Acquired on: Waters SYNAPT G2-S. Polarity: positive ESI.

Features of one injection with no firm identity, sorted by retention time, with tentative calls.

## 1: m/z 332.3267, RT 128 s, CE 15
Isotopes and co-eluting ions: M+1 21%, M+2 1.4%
strong (>30%): 119.084 [C9H11+] 240.264 332.328 [C23H42N+ precursor]
medium (5-30%): 91.054 [C7H7+] 117.070 [C9H9+] 120.087 158.058 212.235 [C14H30N+] 213.240 274.108
Result: Likely Benzyl-dimethyl-tetradecylammonium, CCCCCCCCCCCCCC[N+](C)(C)Cc1ccccc1 or a close isomer (C23H42N, [M]+). Class: Benzene and substituted derivatives. A better scan would help confirm this.
Possible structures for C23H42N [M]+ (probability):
  Benzyl-dimethyl-tetradecylammonium, CCCCCCCCCCCCCC[N+](C)(C)Cc1ccccc1 (0.88)
  something else (0.12)

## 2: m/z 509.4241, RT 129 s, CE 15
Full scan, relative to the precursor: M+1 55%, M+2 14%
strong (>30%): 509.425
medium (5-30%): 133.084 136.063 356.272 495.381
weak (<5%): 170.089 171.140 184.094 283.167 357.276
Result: Formula: undetermined. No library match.

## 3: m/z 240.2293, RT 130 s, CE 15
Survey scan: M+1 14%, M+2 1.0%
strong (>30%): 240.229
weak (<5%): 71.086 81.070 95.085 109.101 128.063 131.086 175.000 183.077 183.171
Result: The ion is C15H30NO+. Possibly formed in the source.

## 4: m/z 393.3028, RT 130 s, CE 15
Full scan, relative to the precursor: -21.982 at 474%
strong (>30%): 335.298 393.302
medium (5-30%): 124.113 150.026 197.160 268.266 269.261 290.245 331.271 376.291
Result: Tentative composition C24H41O4+. The call may need more than this one scan. Some main peaks are unassigned, so the spectrum may be mixed.

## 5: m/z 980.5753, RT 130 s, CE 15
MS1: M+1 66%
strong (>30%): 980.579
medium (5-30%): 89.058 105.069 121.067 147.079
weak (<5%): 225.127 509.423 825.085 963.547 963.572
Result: Losses from the precursor: NH3 to 963.547. By mass alone: 89.058 C4H9O2+. Possible markers: 89.058 (polyethylene glycol unit). Formula: undetermined. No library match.

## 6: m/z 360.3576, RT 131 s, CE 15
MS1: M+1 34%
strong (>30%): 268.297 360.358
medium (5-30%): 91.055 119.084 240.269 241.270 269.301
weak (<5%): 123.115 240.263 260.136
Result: Candidate ion formulas, none certain: C25H46N+ (44% of fragment height). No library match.

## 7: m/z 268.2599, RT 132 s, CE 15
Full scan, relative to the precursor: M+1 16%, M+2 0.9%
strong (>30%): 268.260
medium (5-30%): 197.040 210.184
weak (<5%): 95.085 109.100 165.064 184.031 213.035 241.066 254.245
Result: Formula: undetermined. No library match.

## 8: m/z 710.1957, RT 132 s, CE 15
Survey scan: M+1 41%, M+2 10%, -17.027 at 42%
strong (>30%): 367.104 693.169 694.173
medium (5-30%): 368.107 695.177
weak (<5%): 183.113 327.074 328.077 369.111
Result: Losses from the precursor: NH3 to 693.169. Candidate ion formulas, none certain: C31H36NO18+ (92% of fragment height); C30H36N3O17+ (93% of fragment height). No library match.

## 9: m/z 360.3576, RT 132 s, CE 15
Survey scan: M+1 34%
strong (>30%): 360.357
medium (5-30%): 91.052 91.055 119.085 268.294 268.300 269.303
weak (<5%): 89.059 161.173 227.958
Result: By mass alone: 89.059 C4H9O2+. Formula: undetermined. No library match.

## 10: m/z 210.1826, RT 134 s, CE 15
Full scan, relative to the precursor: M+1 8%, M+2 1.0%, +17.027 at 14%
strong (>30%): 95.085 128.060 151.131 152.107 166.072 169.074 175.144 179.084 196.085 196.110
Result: Losses from the precursor: H2O + NH3 to 175.144. Formula: undetermined. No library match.

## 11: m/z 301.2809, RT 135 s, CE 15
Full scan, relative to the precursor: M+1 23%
strong (>30%): 240.230 [C15H30NO+ (loss of C2H7NO)]
medium (5-30%): 77.934 119.029 163.139 241.232 279.809 286.212
weak (<5%): 95.085 [C7H11+] 198.148 267.950
Result: C17H37N2O2+; most likely C17H36N2O2 as [M+H]+. No structure assigned. A better scan would help confirm this.
Possible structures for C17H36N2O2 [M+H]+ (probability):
  lauramidopropyl dimethylamine oxide, CCCCCCCCCCCC(=O)NCCC[N+](C)(C)[O-] (0.43)
  something else (0.57)

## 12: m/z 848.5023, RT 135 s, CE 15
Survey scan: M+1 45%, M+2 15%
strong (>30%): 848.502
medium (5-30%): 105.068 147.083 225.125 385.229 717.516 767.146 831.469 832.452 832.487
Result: Losses from the precursor: NH3 to 831.469. Formula: undetermined. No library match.

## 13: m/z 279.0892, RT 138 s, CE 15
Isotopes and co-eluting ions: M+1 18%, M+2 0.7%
strong (>30%): 201.043 [C12H10OP+ (loss of C6H6)] 279.091 [C18H16OP+ precursor]
medium (5-30%): 137.104 173.051 183.031 202.049 218.156 263.112 264.085
weak (<5%): 119.060
Result: Tentatively Triphenylphosphine oxide, O=P(c1ccccc1)(c1ccccc1)c1ccccc1 (C18H15OP, [M+H]+). A better scan would help confirm this.
Possible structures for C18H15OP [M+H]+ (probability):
  Triphenylphosphine oxide, O=P(c1ccccc1)(c1ccccc1)c1ccccc1 (0.53)
  something else (0.47)

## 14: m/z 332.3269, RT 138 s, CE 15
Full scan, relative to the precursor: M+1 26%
strong (>30%): 240.265 [C16H34N+ (loss of C7H8)] 332.326 [C23H42N+ precursor]
medium (5-30%): 91.053 [C7H7+] 119.084 [C9H11+] 241.271 319.270
weak (<5%): 115.054 140.109 151.121 152.031
Result: Likely Benzyl-dimethyl-tetradecylammonium, CCCCCCCCCCCCCC[N+](C)(C)Cc1ccccc1 or a close isomer (C23H42N, [M]+). Class: Benzene and substituted derivatives. A better scan would help confirm this.
Possible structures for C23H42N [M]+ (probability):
  Benzyl-dimethyl-tetradecylammonium, CCCCCCCCCCCCCC[N+](C)(C)Cc1ccccc1 (0.90)
  something else (0.10)

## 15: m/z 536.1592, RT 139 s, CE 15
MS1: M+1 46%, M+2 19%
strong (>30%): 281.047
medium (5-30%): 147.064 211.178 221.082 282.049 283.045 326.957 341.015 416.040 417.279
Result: Reads as siloxane background ion.

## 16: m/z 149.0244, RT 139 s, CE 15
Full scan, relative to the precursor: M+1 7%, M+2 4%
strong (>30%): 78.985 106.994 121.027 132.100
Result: Tentative composition C8H5O3+. A better scan would help confirm this. Some main peaks are unassigned, so the spectrum may be mixed.

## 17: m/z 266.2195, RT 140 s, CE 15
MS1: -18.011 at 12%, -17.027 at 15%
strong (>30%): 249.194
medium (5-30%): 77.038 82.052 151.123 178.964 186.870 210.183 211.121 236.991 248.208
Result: Losses from the precursor: NH3 to 249.194, H2O to 248.208. Candidate ion formulas, none certain: C15H28N3O+ (47% of fragment height). Top candidate: [M+H]+ of C15H27N3O. Assuming C15H28N3O+: fragments: 249.194 C15H25N2O+, 248.208 C15H26N3+, 210.183 C13H24NO+, 151.123 C9H15N2+, 77.038 C6H5+. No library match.

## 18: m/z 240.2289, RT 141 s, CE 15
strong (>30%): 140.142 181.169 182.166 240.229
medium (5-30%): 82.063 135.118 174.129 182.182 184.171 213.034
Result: By mass alone: 140.142 C9H18N+. Formula: undetermined. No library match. The spectrum may be mixed.

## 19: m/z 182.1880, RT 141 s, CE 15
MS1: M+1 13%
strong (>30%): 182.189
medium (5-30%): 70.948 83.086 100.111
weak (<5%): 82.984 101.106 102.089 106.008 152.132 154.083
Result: Tentative composition C12H24N+. A better scan would help confirm this.

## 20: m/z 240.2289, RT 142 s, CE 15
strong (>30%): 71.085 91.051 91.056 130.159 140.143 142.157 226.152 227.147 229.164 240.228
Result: By mass alone: 142.157 C9H20N+, 140.143 C9H18N+, 130.159 C8H20N+, 71.085 C5H11+. Formula: undetermined. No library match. The spectrum may be mixed.

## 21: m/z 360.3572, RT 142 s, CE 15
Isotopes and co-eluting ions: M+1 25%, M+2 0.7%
strong (>30%): 268.296 [C18H38N+ (loss of C7H8)] 360.357 [C25H46N+ precursor]
medium (5-30%): 91.053 [C7H7+] 92.057 119.086 [C9H11+] 269.301
weak (<5%): 55.035 79.896 143.906 176.973
Result: Likely Cetalkonium, CCCCCCCCCCCCCCCC[N+](C)(C)Cc1ccccc1 or a close isomer (C25H46N, [M]+). A better scan would help confirm this.
Possible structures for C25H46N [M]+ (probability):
  Cetalkonium, CCCCCCCCCCCCCCCC[N+](C)(C)Cc1ccccc1 (0.72)
  something else (0.28)

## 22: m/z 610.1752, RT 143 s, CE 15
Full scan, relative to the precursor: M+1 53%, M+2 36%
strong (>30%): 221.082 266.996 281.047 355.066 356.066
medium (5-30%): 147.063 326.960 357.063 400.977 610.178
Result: Reads as siloxane background ion. A better scan would help confirm this.

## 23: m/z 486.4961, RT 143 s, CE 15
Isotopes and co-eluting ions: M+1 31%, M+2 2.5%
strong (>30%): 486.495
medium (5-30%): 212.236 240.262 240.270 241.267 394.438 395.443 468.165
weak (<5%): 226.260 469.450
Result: Formula: undetermined. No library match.

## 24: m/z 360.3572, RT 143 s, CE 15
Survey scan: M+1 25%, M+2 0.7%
strong (>30%): 360.357 [C25H46N+ precursor]
medium (5-30%): 91.054 [C7H7+] 241.177 268.296 [C18H38N+ (loss of C7H8)] 269.299
weak (<5%): 65.038 [C5H5+] 119.082 212.236 [C14H30N+] 214.167 240.265 [C16H34N+]
Result: Likely Cetalkonium, CCCCCCCCCCCCCCCC[N+](C)(C)Cc1ccccc1 or a close isomer (C25H46N, [M]+). A better scan would help confirm this.
Possible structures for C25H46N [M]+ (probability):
  Cetalkonium, CCCCCCCCCCCCCCCC[N+](C)(C)Cc1ccccc1 (0.76)
  something else (0.24)

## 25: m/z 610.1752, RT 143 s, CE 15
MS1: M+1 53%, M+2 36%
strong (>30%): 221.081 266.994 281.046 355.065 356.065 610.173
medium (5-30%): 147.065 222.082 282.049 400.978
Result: Reads as siloxane background ion.

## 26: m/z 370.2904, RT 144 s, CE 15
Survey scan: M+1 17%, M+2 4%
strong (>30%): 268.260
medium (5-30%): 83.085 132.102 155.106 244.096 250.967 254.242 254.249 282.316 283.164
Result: Tentative composition C23H41KN+. This ion alone may not settle the call. Some main peaks are unassigned, so the spectrum may be mixed.

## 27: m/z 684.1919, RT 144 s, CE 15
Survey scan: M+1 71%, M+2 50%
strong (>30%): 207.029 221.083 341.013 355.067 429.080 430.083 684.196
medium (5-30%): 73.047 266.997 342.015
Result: Reads as siloxane background ion. A better scan would help confirm this.

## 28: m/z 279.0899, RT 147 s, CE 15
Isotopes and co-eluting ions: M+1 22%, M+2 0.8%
strong (>30%): 201.045 [C12H10OP+ (loss of C6H6)] 279.090 [C18H16OP+ precursor]
medium (5-30%): 141.074 147.035 159.115 170.029 173.048 182.189 238.921 264.207
Result: Tentatively Triphenylphosphine oxide, O=P(c1ccccc1)(c1ccccc1)c1ccccc1 (C18H15OP, [M+H]+). Class: Benzene and substituted derivatives.
Possible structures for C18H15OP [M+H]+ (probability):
  Triphenylphosphine oxide, O=P(c1ccccc1)(c1ccccc1)c1ccccc1 (0.58)
  something else (0.42)

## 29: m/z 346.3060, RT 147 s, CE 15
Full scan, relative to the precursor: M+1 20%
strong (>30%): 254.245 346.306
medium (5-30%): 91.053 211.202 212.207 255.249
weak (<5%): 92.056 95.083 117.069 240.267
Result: Candidate ion formulas, none certain: C18H40N3O3+ (61% of fragment height). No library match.

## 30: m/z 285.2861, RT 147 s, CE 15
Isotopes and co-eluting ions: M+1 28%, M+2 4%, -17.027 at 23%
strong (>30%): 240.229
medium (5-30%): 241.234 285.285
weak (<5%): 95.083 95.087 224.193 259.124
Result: Losses from the precursor: C2H7N to 240.229. Candidate ion formulas, none certain: C17H37N2O+ (43% of fragment height). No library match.

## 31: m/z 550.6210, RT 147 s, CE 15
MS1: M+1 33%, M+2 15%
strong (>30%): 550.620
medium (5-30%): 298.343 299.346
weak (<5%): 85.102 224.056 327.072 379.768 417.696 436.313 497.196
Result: By mass alone: 85.102 C6H13+. Formula: undetermined. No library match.

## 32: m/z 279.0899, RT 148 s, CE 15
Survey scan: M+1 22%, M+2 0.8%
strong (>30%): 201.044 [C12H10OP+ (loss of C6H6)] 279.091 [C18H16OP+ precursor]
medium (5-30%): 93.072 173.047 184.236 202.049 234.093 263.208
weak (<5%): 171.034 183.038
Result: Tentatively Triphenylphosphine oxide, O=P(c1ccccc1)(c1ccccc1)c1ccccc1 (C18H15OP, [M+H]+). Class: Benzene and substituted derivatives.
Possible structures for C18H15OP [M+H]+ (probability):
  Triphenylphosphine oxide, O=P(c1ccccc1)(c1ccccc1)c1ccccc1 (0.58)
  something else (0.42)

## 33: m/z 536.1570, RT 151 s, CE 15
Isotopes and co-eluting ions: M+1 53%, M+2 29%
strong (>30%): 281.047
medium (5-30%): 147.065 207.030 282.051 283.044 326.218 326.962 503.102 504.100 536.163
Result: Reads as siloxane background ion. A better scan would help confirm this.

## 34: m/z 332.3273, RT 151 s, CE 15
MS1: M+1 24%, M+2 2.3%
strong (>30%): 240.266 [C16H34N+ (loss of C7H8)] 332.327 [C23H42N+ precursor]
medium (5-30%): 91.054 [C7H7+] 241.270
weak (<5%): 92.057 242.273
Result: Likely Benzyl-dimethyl-tetradecylammonium, CCCCCCCCCCCCCC[N+](C)(C)Cc1ccccc1 or a close isomer (C23H42N, [M]+). Class: Benzene and substituted derivatives. A better scan would help confirm this.
Possible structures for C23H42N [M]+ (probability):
  Benzyl-dimethyl-tetradecylammonium, CCCCCCCCCCCCCC[N+](C)(C)Cc1ccccc1 (0.89)
  something else (0.11)
